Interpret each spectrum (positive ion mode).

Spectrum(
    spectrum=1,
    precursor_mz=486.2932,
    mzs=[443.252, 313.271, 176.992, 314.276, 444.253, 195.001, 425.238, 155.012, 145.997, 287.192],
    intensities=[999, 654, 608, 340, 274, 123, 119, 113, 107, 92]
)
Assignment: Tentatively the lipid LPE O-18:2 (C23H46NO6P, [M+Na]+). Retention time: 546 s.
Assigned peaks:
- m/z 443.252 C21H41NaO6P+ (loss of C2H5N)
- m/z 425.238 C21H39NaO5P+ (loss of C2H7NO)
- m/z 313.271 C19H37O3+
- m/z 195.001 C3H9NaO6P+
- m/z 176.992 C3H7NaO5P+
- m/z 145.997 C2H6NNaO3P+

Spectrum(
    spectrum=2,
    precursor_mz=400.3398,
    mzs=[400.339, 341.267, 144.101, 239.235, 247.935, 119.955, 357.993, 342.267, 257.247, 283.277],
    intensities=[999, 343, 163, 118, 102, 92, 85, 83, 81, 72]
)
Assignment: Tentative composition C23H46NO4+. Retention time: 551 s.

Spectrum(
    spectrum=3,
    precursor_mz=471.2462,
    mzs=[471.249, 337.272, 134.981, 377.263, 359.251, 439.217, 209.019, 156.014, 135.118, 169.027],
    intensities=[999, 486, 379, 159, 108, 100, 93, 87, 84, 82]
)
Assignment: Tentative composition C22H41NaO7P+. Another ion of the same compound would help confirm this. Retention time: 551 s.

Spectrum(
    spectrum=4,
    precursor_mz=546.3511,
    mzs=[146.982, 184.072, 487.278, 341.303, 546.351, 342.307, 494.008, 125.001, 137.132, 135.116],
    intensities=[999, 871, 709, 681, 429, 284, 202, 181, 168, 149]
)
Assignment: Tentatively the lipid LPC 18:0 or its isomer PC O-18:0 (C26H54NO7P, [M+Na]+). Retention time: 559 s.
Assigned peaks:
- m/z 546.351 precursor
- m/z 487.278 C23H45NaO7P+ (loss of C3H9N)
- m/z 341.303 C21H41O3+
- m/z 146.982 C2H5NaO4P+
- m/z 137.132 C10H17+
- m/z 135.116 C10H15+

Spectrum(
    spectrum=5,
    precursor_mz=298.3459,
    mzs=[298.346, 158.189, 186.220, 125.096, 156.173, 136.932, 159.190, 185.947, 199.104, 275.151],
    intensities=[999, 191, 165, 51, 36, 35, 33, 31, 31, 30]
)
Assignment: The ion is C20H44N+. Retention time: 562 s.

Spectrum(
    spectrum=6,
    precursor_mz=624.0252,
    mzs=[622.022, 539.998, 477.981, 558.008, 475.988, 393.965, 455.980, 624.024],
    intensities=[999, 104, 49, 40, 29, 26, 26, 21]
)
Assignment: Likely inorganic or metal-containing ion. A better scan would help confirm this. Retention time: 573 s.

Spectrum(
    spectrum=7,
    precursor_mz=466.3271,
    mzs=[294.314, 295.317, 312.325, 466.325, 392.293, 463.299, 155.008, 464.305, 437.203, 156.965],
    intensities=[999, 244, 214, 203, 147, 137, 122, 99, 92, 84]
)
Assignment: Tentatively the lipid LPE O-18:1 (C23H48NO6P, [M+H]+). A better scan would help confirm this. Retention time: 574 s.
Assigned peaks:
- m/z 466.325 precursor
- m/z 392.293 C20H43NO4P+ (loss of C3H6O2)
- m/z 312.325 C20H42NO+
- m/z 294.314 C20H40N+

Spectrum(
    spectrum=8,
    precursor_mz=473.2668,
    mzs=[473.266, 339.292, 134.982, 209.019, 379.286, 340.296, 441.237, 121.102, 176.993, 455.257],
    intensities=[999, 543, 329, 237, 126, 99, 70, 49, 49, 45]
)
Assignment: The ion is C22H43NaO7P+. A better scan would help confirm this. Retention time: 581 s.

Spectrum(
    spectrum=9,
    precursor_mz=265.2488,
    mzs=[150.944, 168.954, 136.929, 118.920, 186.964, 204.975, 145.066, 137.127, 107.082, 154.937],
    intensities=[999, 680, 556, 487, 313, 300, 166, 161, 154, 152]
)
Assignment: Unknown. Retention time: 584 s.

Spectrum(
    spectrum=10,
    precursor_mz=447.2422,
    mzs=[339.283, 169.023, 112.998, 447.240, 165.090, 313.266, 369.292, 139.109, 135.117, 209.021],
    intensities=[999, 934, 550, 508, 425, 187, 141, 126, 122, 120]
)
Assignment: Small ions: 169.023 C6H5N2O4+, 135.117 C10H15+. Retention time: 597 s.

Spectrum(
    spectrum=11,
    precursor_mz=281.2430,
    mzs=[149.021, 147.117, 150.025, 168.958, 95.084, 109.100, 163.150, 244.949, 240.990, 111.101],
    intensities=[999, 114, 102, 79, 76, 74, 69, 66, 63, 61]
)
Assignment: No confident match or formula. Retention time: 602 s.

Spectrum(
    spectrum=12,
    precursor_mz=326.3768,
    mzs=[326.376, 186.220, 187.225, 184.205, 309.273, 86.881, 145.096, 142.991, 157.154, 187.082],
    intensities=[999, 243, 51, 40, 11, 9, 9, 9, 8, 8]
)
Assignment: Tentatively Didecyl-dimethylammonium, CCCCCCCCCC[N+](C)(C)CCCCCCCCCC or a related isomer (C22H48N, [M]+). Class: Organonitrogen compounds. Retention time: 609 s.
Candidates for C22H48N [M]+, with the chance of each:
- Didecyl-dimethylammonium, CCCCCCCCCC[N+](C)(C)CCCCCCCCCC, p=0.58
- decyl-dimethyl-(8-methylnonyl)azanium, CCCCCCCCCC[N+](C)(C)CCCCCCCC(C)C, p=0.03
- something else, p=0.39
Assigned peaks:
- m/z 326.376 precursor
- m/z 186.220 C12H28N+
- m/z 184.205 C12H26N+

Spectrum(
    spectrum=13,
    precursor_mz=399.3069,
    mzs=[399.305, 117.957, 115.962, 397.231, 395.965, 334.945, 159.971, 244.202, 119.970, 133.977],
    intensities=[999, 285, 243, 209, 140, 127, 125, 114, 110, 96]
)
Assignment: Tentative composition C21H44NaO5+. Another ion of the same compound would help confirm this. Some main peaks are unassigned, so the spectrum may be mixed. Retention time: 610 s.

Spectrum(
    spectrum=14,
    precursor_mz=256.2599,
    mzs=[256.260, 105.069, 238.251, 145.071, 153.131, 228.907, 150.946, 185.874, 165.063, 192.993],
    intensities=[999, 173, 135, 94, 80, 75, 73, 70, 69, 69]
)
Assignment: No confident match or formula. Retention time: 627 s.

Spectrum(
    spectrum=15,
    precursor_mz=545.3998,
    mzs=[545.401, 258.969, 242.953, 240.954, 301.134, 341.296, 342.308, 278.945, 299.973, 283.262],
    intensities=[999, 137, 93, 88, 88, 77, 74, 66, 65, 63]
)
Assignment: Tentative composition C28H58NaO8+. Another ion of the same compound would help confirm this. Retention time: 634 s.

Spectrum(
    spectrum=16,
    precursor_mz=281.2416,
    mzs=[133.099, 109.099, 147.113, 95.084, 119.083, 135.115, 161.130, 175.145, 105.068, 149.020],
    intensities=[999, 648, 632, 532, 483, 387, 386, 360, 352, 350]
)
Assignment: Not annotated. Retention time: 660 s.

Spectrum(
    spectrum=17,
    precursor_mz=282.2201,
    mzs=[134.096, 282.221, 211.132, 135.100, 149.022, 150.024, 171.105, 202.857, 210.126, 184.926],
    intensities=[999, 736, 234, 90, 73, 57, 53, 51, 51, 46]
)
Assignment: [M+H]+ of C20H27N; probably DBDPA, CC(C)(C)c1ccc(Nc2ccc(C(C)(C)C)cc2)cc1 or a near isomer. Class: Benzene and substituted derivatives. Retention time: 687 s.
Candidates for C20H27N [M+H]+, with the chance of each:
- DBDPA, CC(C)(C)c1ccc(Nc2ccc(C(C)(C)C)cc2)cc1, p=0.47
- N-phenyl-4-(2,4,4-trimethylpentan-2-yl)aniline, CC(C)(C)CC(C)(C)c1ccc(Nc2ccccc2)cc1, p=0.14
- something else, p=0.39
Assigned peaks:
- m/z 282.221 precursor
- m/z 210.126 C15H16N+ (loss of C5H12)
- m/z 134.096 C9H12N+

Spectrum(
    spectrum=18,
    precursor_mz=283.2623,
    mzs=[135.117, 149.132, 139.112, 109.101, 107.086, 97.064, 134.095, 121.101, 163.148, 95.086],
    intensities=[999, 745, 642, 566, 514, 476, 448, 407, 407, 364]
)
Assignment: Tentatively the lipid FA 18:1 (C18H34O2, [M+H]+). Retention time: 691 s.
Assigned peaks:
- m/z 149.132 C11H17+
- m/z 139.112 C9H15O+
- m/z 135.117 C10H15+
- m/z 121.101 C9H13+
- m/z 109.101 C8H13+
- m/z 107.086 C8H11+
- m/z 97.064 C6H9O+
- m/z 95.086 C7H11+

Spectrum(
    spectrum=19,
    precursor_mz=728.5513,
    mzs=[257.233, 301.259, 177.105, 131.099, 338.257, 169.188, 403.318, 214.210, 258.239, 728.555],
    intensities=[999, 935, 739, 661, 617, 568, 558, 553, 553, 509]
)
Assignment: Tentative composition C41H79NO7P+. A better scan would help confirm this. Retention time: 706 s.

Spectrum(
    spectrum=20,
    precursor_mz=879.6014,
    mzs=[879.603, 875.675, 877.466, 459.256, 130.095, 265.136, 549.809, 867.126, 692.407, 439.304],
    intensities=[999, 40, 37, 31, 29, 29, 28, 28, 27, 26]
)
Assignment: Tentative composition C48H89NaO10P+. Another ion of the same compound would help confirm this. Retention time: 708 s.

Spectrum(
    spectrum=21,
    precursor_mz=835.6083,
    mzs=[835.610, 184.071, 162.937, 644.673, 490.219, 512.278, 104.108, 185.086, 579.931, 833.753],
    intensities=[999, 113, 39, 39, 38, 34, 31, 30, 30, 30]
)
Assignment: Tentative composition C48H85NO8P+. What was isolated is the M+1 isotope of that ion. Retention time: 713 s.

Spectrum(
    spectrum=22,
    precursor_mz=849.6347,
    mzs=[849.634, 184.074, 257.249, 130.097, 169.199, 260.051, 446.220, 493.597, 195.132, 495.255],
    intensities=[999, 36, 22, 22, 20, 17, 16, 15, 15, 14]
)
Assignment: Tentative composition C45H90N2O10P+. Another ion of the same compound would help confirm this. Retention time: 738 s.
Assigned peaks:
- m/z 849.634 precursor
- m/z 260.051 C6H15NO8P+
- m/z 195.132 C7H19N2O4+

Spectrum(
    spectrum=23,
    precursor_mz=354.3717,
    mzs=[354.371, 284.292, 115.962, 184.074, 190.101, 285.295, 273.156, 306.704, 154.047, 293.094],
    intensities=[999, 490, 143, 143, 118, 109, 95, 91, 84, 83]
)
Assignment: Tentative composition C23H48NO+. Retention time: 776 s.

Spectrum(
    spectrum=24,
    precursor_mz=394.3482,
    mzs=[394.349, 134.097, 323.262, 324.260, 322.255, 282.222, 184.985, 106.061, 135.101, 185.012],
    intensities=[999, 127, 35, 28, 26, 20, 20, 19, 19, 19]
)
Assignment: Tentative formulas, best first: C28H44N+ (29% of fragment height). Small ions: 134.097 C9H12N+. Retention time: 802 s.

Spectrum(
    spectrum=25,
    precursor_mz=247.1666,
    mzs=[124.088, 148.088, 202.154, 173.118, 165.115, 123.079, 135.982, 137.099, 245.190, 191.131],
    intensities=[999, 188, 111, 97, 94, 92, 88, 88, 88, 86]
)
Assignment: Tentative composition C16H23O2+. A better scan would help confirm this. Retention time: 817 s.
Assigned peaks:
- m/z 123.079 C8H11O+

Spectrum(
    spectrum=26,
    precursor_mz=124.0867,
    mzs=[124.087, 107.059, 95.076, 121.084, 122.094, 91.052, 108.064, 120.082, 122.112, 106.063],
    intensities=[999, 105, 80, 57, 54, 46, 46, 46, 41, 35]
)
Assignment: Likely formula C6H9N3 ([M+H]+, ion C6H10N3+). Retention time: 974 s.

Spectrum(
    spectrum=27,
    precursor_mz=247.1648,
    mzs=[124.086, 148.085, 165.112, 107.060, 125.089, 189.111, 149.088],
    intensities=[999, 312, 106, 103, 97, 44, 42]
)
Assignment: Tentative composition C12H19N6+. Retention time: 974 s.
Assigned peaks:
- m/z 165.112 C8H13N4+ (loss of C4H6N2)
- m/z 148.085 C8H10N3+ (loss of C4H9N3)
- m/z 124.086 C6H10N3+
- m/z 107.060 C6H7N2+

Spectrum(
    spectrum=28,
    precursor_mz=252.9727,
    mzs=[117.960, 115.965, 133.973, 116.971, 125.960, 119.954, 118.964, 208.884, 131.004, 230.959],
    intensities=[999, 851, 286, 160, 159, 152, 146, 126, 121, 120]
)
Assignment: Likely inorganic or metal-containing ion. A better scan would help confirm this. Retention time: 979 s.

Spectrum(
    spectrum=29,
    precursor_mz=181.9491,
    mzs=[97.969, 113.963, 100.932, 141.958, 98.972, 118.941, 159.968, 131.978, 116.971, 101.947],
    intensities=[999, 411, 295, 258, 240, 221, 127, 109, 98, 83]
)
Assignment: Likely inorganic or metal-containing ion. Retention time: 1005 s.

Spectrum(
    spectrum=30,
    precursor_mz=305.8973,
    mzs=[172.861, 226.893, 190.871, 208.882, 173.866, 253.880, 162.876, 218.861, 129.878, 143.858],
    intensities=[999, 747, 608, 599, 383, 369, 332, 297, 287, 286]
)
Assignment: Likely inorganic or metal-containing ion. A better scan would help confirm this. Retention time: 1010 s.

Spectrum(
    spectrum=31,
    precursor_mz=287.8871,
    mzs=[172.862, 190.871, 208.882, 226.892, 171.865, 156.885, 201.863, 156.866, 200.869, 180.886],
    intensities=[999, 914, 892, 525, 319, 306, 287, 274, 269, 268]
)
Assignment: Likely inorganic or metal-containing ion. Retention time: 1014 s.

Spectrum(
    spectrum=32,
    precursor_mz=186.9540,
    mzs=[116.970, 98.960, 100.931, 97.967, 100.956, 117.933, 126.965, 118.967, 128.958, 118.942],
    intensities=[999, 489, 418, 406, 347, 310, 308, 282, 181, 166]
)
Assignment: Likely inorganic or metal-containing ion. A better scan would help confirm this. Retention time: 1022 s.

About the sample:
Source: Homo sapiens
MS platform: maXis
Preparation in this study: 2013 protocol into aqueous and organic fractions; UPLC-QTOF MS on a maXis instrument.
Method: aqueous extract, maXis
Material: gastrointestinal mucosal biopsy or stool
Dataset: Human dataset
Repository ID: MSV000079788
